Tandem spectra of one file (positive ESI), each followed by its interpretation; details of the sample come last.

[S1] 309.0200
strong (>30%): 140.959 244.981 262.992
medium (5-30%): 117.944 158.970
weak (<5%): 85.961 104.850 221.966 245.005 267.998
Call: Reads as inorganic or metal-containing ion. Retention time: 9.8 min.

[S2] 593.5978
strong (>30%): 310.310 [C20H40NO+]
medium (5-30%): 309.326 [C20H41N2+] 311.313 327.337 [C20H43N2O+]
weak (<5%): 328.341
Call: Likely CCCCCCCCCCCCCCCCCC(=O)NCCNC(=O)CCCCCCCCCCCCCCCCC or a close isomer (C38H76N2O2, [M+H]+). Class: Fatty Acyls. Retention time: 9.8 min.
Structure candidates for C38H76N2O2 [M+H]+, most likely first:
CCCCCCCCCCCCCCCCCC(=O)NCCNC(=O)CCCCCCCCCCCCCCCCC 0.75
other 0.25

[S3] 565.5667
strong (>30%): 281.294 [C18H37N2+] 282.279 [C18H36NO+] 309.326 [C20H41N2+] 310.310 [C20H40NO+]
medium (5-30%): 283.284 299.305 [C18H39N2O+] 311.314 327.337 [C20H43N2O+]
weak (<5%): 282.247 565.568 [C36H73N2O2+ (precursor)]
Call: Likely N-[2-(hexadecanoylamino)ethyl]octadecanamide, CCCCCCCCCCCCCCCCCC(=O)NCCNC(=O)CCCCCCCCCCCCCCC or a close isomer (C36H72N2O2, [M+H]+). Class: Fatty Acyls. Retention time: 9.8 min.
Structure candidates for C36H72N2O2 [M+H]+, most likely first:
N-[2-(hexadecanoylamino)ethyl]octadecanamide, CCCCCCCCCCCCCCCCCC(=O)NCCNC(=O)CCCCCCCCCCCCCCC 0.73
other 0.27

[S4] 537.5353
strong (>30%): 282.278 [C18H36NO+]
medium (5-30%): 281.294 283.282 299.305 [C18H39N2O+]
weak (<5%): 70.006 143.815 282.308 372.338
Call: Tentatively N-[2-(hexadecanoylamino)ethyl]hexadecanamide, CCCCCCCCCCCCCCCC(=O)NCCNC(=O)CCCCCCCCCCCCCCC or a related isomer (C34H68N2O2, [M+H]+). Retention time: 9.8 min.
Structure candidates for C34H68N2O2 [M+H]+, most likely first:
N-[2-(hexadecanoylamino)ethyl]hexadecanamide, CCCCCCCCCCCCCCCC(=O)NCCNC(=O)CCCCCCCCCCCCCCC 0.68
other 0.32

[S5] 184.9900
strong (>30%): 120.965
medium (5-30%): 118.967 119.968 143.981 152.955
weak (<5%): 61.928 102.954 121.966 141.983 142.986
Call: Reads as inorganic or metal-containing ion. Retention time: 9.8 min.

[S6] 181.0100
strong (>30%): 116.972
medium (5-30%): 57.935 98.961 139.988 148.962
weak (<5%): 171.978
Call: Reads as inorganic or metal-containing ion. Retention time: 9.8 min.

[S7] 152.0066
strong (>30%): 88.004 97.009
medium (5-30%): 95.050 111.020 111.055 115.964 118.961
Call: No confident match or formula. Retention time: 9.9 min.

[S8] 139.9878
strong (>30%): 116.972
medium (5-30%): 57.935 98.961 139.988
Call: Reads as inorganic or metal-containing ion. Retention time: 9.9 min.

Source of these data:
Source: Rattus norvegicus
Mass spectrometer: Q Exactive
Preparation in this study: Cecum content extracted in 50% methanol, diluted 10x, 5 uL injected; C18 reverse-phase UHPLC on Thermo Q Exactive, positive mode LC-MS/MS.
Material: cecum
Setting: site NY
Method: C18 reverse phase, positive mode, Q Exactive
Extract: 50% MeOH
Project: CMI - SEED - Cecum Metabolomics
